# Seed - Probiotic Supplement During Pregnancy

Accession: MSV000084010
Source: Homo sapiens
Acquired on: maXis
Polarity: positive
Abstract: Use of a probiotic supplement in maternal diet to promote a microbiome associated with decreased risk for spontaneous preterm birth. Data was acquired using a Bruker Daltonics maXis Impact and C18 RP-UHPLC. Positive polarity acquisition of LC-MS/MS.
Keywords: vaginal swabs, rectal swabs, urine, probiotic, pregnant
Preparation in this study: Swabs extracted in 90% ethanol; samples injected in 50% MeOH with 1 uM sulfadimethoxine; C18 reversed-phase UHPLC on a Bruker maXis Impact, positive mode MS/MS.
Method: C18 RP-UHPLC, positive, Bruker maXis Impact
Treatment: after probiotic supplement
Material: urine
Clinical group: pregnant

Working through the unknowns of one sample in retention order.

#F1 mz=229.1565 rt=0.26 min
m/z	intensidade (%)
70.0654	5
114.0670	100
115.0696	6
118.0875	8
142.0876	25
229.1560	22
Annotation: The ion is C11H21N2O3+. A better scan would help confirm this.

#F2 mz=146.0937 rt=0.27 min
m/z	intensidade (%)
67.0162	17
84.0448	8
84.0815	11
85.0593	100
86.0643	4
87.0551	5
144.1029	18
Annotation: Ion C5H12N3O2+, likely [M+H]+ of C5H11N3O2; structure open. Some main peaks are unassigned, so the spectrum may be mixed.

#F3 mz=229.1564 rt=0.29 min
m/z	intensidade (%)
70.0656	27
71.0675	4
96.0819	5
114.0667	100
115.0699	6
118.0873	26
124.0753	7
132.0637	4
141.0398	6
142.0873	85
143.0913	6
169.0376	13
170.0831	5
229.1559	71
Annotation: The ion is C11H21N2O3+. A better scan would help confirm this.
Peaks: 229.1559 C11H21N2O3+ (precursor); 170.0831 C8H12NO3+ (C3H9N lost); 142.0873 C7H12NO2+ (C4H9NO lost); 124.0753 C7H10NO+; 118.0873 C5H12NO2+; 96.0819 C6H10N+; 70.0656 C4H8N+

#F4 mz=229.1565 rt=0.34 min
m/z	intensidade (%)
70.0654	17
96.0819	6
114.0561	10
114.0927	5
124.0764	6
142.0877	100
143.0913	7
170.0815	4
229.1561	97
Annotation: Tentatively Tmap, CC(C(=O)N1CCCC1C(=O)[O-])[N+](C)(C)C (C11H21N2O3, [M]+).
Structure candidates, most likely first: Tmap, CC(C(=O)N1CCCC1C(=O)[O-])[N+](C)(C)C as [M]+: 0.69; C[N+](C)(C)CCC(=O)N1CCCC1C(=O)O as [M]+ (in silico): 0.03; something else: 0.28
Peaks: 229.1561 C11H21N2O3+ (precursor); 170.0815 C8H12NO3+ (C3H9N lost); 142.0877 C7H12NO2+ (C4H9NO lost); 124.0764 C7H10NO+; 114.0927 C6H12NO+; 114.0561 C5H8NO2+; 96.0819 C6H10N+; 70.0654 C4H8N+

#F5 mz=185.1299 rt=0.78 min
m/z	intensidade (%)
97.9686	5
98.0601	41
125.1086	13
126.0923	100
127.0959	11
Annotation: Likely N-[3-(2-oxopyrrolidin-1-yl)propyl]acetamide, CC(=O)NCCCN1CCCC1=O (C9H16N2O2, [M+H]+).
Structure candidates for C9H16N2O2 [M+H]+, most likely first: N-[3-(2-oxopyrrolidin-1-yl)propyl]acetamide, CC(=O)NCCCN1CCCC1=O: 0.76; something else: 0.24
Peaks: 126.0923 C7H12NO+ (C2H5NO lost); 125.1086 C7H13N2+ (C2H4O2 lost); 98.0601 C5H8NO+ (C4H9NO lost)

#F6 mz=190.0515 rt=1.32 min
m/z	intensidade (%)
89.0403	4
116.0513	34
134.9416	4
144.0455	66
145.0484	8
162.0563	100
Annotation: Likely Kynurenic acid, O=C(O)c1cc(=O)c2ccccc2[nH]1 (C10H7NO3, [M+H]+).
Structure candidates for C10H7NO3 [M+H]+, most likely first: Kynurenic acid, O=C(O)c1cc(=O)c2ccccc2[nH]1: 0.78; 8-hydroxy-2-quinolinecarboxylic acid, O=C(O)c1ccc2cccc(O)c2n1: 0.05; something else: 0.17
Peaks: 162.0563 C9H8NO2+ (CO lost); 144.0455 C9H6NO+ (CH2O2 lost); 116.0513 C8H6N+ (C2H2O3 lost)

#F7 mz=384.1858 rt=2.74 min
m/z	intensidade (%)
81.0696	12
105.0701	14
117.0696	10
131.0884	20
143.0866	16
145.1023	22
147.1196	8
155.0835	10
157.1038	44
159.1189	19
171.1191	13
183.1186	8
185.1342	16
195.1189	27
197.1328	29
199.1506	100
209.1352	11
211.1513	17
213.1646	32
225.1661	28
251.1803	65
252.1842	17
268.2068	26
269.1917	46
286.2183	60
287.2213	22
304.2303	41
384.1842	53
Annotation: Ion C19H30NO5S+, likely [M+H]+ of C19H29NO5S; structure open.
Peaks: 384.1842 C19H30NO5S+ (precursor); 304.2303 C19H30NO2+ (SO3 lost); 286.2183 C19H28NO+ (H2O4S lost); 225.1661 C17H21+; 213.1646 C16H21+; 211.1513 C13H23S+; 209.1352 C16H17+; 199.1506 C15H19+; 197.1328 C15H17+; 195.1189 C15H15+; 185.1342 C14H17+; 183.1186 C14H15+; 171.1191 C13H15+; 159.1189 C12H15+; 145.1023 C11H13+; 143.0866 C11H11+; 117.0696 C9H9+; 105.0701 C8H9+; 81.0696 C6H9+

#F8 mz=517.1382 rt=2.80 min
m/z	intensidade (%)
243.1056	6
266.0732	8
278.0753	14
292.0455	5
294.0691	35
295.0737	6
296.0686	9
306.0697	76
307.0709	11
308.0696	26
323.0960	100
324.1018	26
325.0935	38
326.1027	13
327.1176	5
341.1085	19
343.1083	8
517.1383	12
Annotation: Ion formula probably C25H26ClN2O8+.
Peaks: 517.1383 C25H26ClN2O8+ (precursor); 343.1083 C15H20ClN2O5+; 341.1085 C19H18ClN2O2+; 327.1176 C20H20ClO2+; 325.0935 C15H17O8+; 323.0960 C19H16ClN2O+; 308.0696 C15H15ClNO4+; 306.0697 C19H13ClNO+; 296.0686 C14H15ClNO4+; 294.0691 C18H13ClNO+; 292.0455 C13H10NO7+; 278.0753 C18H13ClN+; 266.0732 C17H13ClN+

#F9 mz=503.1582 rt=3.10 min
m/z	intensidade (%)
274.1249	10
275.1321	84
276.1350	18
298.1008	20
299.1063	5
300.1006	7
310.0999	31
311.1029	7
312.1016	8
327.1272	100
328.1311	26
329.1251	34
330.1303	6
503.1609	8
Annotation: Tentatively O=C(O)C1OC(Oc2cnc3c(c2)CCc2cc(Cl)ccc2C3=C2CCNCC2)C(O)C(O)C1O or a related isomer (C25H27ClN2O7, [M+H]+).
Structure candidates for C25H27ClN2O7 [M+H]+, most likely first: O=C(O)C1OC(Oc2cnc3c(c2)CCc2cc(Cl)ccc2C3=C2CCNCC2)C(O)C(O)C1O: 0.54; something else: 0.46
Peaks: 503.1609 C25H28ClN2O7+ (precursor); 327.1272 C19H20ClN2O+; 310.0999 C19H17ClNO+; 300.1006 C14H19ClNO4+; 298.1008 C18H17ClNO+; 275.1321 C16H20ClN2+; 274.1249 C19H16NO+

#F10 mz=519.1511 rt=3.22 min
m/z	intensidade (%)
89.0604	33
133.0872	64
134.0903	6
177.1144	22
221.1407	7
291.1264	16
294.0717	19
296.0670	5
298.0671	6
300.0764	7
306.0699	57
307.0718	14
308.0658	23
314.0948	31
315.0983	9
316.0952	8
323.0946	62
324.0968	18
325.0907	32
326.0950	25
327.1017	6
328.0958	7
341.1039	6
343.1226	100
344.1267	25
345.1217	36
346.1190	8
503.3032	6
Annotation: By mass alone: 89.0604 C4H9O2+. Often a marker: 89.0604 (polyethylene glycol unit); isomers are possible. Formula: undetermined. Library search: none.

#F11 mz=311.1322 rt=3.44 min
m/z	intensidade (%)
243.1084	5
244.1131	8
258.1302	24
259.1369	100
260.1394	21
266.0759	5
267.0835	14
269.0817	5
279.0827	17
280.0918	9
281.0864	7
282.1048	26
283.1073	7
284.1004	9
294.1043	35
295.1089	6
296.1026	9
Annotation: Likely Desloratadine, Clc1ccc2c(c1)CCc1cccnc1C2=C1CCNCC1 (C19H19ClN2, [M+H]+). Likely class: Benzazepines.
Structure candidates for C19H19ClN2 [M+H]+, most likely first: Desloratadine, Clc1ccc2c(c1)CCc1cccnc1C2=C1CCNCC1: 0.83; Clc1ccc2c(c1)CCc1ccncc1C2=C1CCNCC1: 0.04; something else: 0.13
Peaks: 294.1043 C19H17ClN+ (NH3 lost); 282.1048 C18H17ClN+ (CH3N lost); 281.0864 C17H14ClN2+ (C2H6 lost); 280.0918 C18H15ClN+ (CH5N lost); 279.0827 C18H14ClN+•; 267.0835 C17H14ClN+•; 266.0759 C17H13ClN+ (C2H7N lost); 259.1369 C19H17N+•

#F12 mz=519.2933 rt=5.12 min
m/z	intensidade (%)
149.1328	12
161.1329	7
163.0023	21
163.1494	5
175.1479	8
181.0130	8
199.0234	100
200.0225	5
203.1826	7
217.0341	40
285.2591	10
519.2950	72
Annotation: Likely Pregnanediol glucuronide, CC(O)C1CCC2C3CCC4CC(OC5OC(C(=O)O)C(O)C(O)C5O)CCC4(C)C3CCC12C or a close isomer (C27H44O8, [M+Na]+).
Structure candidates for C27H44O8 [M+Na]+, most likely first: Pregnanediol glucuronide, CC(O)C1CCC2C3CCC4CC(OC5OC(C(=O)O)C(O)C(O)C5O)CCC4(C)C3CCC12C: 0.72; something else: 0.28
Peaks: 519.2950 C27H44NaO8+ (precursor); 199.0234 C6H8NaO6+; 163.1494 C12H19+; 163.0023 C6H4NaO4+; 161.1329 C12H17+; 149.1328 C11H17+

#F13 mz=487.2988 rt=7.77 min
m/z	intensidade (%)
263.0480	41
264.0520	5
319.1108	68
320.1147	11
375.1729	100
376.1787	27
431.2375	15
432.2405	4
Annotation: Tentatively CC(C)(C)c1cc2c(c(C(C)(C)C)c1)OP(=O)(O)Oc1c(cc(C(C)(C)C)cc1C(C)(C)C)C2 (C29H43O4P, [M+H]+).
Structure candidates for C29H43O4P [M+H]+, most likely first: CC(C)(C)c1cc2c(c(C(C)(C)C)c1)OP(=O)(O)Oc1c(cc(C(C)(C)C)cc1C(C)(C)C)C2: 0.53; CC(C)(C)c1ccc2c(C(C)(C)C)c1Cc1c(C(C)(C)C)ccc(c1C(C)(C)C)OP(=O)(O)O2: 0.04; COP1(=O)Oc2c(cc(C(C)(C)C)cc2C(C)(C)C)-c2cc(C(C)(C)C)cc(C(C)(C)C)c2O1: 0.04; CC(C)(C)c1cc2c(c(C(C)(C)C)c1)Cc1c(cc(C(C)(C)C)cc1C(C)(C)C)OP(=O)(O)O2: 0.04; something else: 0.35
Peaks: 431.2375 C25H36O4P+ (C4H8 lost); 375.1729 C21H28O4P+; 319.1108 C17H20O4P+; 263.0480 C13H12O4P+

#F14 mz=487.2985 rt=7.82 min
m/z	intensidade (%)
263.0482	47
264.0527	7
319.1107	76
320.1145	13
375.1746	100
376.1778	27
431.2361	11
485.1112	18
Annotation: Tentatively CC(C)(C)c1cc2c(c(C(C)(C)C)c1)OP(=O)(O)Oc1c(cc(C(C)(C)C)cc1C(C)(C)C)C2 (C29H43O4P, [M+H]+).
Structure candidates for C29H43O4P [M+H]+, most likely first: CC(C)(C)c1cc2c(c(C(C)(C)C)c1)OP(=O)(O)Oc1c(cc(C(C)(C)C)cc1C(C)(C)C)C2: 0.58; something else: 0.42
Peaks: 431.2361 C25H36O4P+ (C4H8 lost); 375.1746 C21H28O4P+; 319.1107 C17H20O4P+; 263.0482 C13H12O4P+

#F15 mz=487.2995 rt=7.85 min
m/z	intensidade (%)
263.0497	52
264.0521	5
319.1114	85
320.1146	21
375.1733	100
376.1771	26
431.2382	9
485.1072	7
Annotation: Tentatively CC(C)(C)c1cc2c(c(C(C)(C)C)c1)OP(=O)(O)Oc1c(cc(C(C)(C)C)cc1C(C)(C)C)C2 (C29H43O4P, [M+H]+).
Structure candidates for C29H43O4P [M+H]+, most likely first: CC(C)(C)c1cc2c(c(C(C)(C)C)c1)OP(=O)(O)Oc1c(cc(C(C)(C)C)cc1C(C)(C)C)C2: 0.53; CC(C)(C)c1ccc2c(C(C)(C)C)c1Cc1c(C(C)(C)C)ccc(c1C(C)(C)C)OP(=O)(O)O2: 0.04; COP1(=O)Oc2c(cc(C(C)(C)C)cc2C(C)(C)C)-c2cc(C(C)(C)C)cc(C(C)(C)C)c2O1: 0.04; CC(C)(C)c1cc2c(c(C(C)(C)C)c1)Cc1c(cc(C(C)(C)C)cc1C(C)(C)C)OP(=O)(O)O2: 0.04; something else: 0.35
Peaks: 431.2382 C25H36O4P+ (C4H8 lost); 375.1733 C21H28O4P+; 319.1114 C17H20O4P+

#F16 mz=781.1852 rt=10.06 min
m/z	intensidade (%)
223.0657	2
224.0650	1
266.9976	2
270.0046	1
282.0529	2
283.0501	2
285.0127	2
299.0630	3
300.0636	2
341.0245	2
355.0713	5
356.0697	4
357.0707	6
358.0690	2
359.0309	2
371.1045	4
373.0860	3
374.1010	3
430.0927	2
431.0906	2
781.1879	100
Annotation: Likely siloxane background ion. A better scan would help confirm this.

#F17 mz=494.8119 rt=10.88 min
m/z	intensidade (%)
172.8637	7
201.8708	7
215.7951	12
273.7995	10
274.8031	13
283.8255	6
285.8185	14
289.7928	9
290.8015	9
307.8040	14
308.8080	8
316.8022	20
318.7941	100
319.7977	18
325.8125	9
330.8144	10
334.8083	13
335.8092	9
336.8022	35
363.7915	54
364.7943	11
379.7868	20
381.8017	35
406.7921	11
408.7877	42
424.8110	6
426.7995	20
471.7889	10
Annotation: Likely inorganic or metal-containing ion.

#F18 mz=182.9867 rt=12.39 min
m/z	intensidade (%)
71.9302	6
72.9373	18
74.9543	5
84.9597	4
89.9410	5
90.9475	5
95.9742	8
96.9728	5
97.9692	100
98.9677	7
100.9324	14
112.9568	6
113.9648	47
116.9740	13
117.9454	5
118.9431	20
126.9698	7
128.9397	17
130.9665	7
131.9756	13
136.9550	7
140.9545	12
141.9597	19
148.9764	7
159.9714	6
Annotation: Likely inorganic or metal-containing ion.
